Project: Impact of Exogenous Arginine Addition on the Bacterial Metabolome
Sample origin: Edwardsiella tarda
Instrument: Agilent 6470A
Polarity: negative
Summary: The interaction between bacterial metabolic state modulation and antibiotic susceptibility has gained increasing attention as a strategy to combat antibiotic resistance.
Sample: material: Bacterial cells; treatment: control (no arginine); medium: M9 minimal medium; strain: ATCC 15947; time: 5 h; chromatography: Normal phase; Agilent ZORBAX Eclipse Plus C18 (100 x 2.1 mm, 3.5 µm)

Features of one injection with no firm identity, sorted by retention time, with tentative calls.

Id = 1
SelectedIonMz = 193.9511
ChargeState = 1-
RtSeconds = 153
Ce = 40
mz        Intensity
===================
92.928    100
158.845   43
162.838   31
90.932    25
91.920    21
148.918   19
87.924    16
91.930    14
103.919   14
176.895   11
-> Likely inorganic or metal-containing ion. (p = 0.80) The spectrum may be mixed.

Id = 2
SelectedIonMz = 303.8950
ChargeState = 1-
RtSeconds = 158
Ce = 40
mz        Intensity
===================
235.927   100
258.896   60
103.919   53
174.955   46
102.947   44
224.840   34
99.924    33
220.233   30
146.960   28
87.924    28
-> Likely inorganic or metal-containing ion. (p = 0.65) The spectrum may be mixed.

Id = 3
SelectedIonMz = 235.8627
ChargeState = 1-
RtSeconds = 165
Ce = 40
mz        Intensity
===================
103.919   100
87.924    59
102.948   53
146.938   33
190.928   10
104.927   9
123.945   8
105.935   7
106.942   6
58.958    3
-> Likely inorganic or metal-containing ion. (p = 0.80) The spectrum may be mixed.

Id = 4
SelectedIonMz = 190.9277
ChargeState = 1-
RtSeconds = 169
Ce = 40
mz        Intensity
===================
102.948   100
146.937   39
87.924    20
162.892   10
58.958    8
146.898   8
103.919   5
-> Likely inorganic or metal-containing ion. (p = 0.80)

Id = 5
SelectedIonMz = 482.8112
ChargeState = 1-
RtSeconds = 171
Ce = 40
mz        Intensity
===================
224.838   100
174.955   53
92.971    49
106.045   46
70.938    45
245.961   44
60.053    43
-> Likely inorganic or metal-containing ion. (p = 0.65)

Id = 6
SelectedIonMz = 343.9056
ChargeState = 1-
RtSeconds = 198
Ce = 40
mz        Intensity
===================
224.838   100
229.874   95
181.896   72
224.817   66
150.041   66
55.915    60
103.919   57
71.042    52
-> Likely inorganic or metal-containing ion. (p = 0.65) The spectrum may be mixed.

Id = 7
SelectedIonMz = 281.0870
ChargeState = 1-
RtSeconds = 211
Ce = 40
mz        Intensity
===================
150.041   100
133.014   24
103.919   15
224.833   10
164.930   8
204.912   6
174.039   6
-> Tentative formulas, best first: C11H13N4O5- (58% of fragment height). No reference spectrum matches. The spectrum may be mixed.

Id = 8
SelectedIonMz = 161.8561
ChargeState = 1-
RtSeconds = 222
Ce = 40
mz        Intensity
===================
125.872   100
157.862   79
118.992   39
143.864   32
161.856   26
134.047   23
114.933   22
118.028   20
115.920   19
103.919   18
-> Likely inorganic or metal-containing ion. (p = 0.80) The spectrum may be mixed.

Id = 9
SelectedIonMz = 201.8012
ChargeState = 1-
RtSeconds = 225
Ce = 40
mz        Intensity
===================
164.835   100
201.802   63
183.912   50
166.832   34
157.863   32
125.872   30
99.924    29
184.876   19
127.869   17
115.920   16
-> Likely inorganic or metal-containing ion. (p = 0.65) The spectrum may be mixed.

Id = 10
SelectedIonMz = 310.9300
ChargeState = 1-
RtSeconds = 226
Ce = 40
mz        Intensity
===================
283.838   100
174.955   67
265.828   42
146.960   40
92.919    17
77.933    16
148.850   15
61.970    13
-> Likely inorganic or metal-containing ion. (p = 0.80)

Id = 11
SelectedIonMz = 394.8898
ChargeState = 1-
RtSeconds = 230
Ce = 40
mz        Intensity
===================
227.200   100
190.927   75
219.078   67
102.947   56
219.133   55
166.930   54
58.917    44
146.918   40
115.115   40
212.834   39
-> Likely inorganic or metal-containing ion. (p = 0.65) The spectrum may be mixed.

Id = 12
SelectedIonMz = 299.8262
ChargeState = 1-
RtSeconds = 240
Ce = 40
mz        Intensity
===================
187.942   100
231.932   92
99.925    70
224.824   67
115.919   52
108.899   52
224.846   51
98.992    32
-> Likely inorganic or metal-containing ion. (p = 0.80) The spectrum may be mixed.

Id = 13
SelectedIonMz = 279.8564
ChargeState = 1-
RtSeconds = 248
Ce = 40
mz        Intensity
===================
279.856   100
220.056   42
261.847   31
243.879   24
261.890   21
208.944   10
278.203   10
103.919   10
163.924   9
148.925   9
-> Likely inorganic or metal-containing ion. (p = 0.65)

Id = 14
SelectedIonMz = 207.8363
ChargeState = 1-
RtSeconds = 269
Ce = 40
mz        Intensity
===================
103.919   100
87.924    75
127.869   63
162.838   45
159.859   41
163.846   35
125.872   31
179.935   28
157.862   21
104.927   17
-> Likely inorganic or metal-containing ion. (p = 0.80) The spectrum may be mixed.

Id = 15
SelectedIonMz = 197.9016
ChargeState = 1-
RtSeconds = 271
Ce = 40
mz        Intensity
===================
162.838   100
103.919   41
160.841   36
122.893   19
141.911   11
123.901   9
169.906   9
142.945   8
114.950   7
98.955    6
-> Likely inorganic or metal-containing ion. (p = 0.80) The spectrum may be mixed.
